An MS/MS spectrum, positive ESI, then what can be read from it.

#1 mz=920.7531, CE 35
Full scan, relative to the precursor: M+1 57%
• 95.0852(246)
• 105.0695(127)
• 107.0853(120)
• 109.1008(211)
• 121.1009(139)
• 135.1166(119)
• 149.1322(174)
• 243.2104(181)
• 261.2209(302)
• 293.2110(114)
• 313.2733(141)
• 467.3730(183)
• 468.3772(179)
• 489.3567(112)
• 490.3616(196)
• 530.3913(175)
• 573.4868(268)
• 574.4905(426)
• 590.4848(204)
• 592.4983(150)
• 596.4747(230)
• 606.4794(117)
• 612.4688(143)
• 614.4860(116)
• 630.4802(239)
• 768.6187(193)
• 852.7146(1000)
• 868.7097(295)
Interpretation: Ion formula probably C55H102NO9+. A better scan would help confirm this. tR 8.0 min.

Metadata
Species: Homo sapiens
Mass spectrometer: Obitrap ID-X Tribrid
Study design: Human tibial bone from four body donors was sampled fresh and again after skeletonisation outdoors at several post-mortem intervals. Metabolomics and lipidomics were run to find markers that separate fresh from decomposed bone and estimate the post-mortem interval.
Sample metadata: clinical group: deceased body donor; time: 2-10 days (fresh, pre-placement); material: tibial bone; method: reversed-phase C18, positive ESI, lipidomics; decomposition stage: Fresh
Study: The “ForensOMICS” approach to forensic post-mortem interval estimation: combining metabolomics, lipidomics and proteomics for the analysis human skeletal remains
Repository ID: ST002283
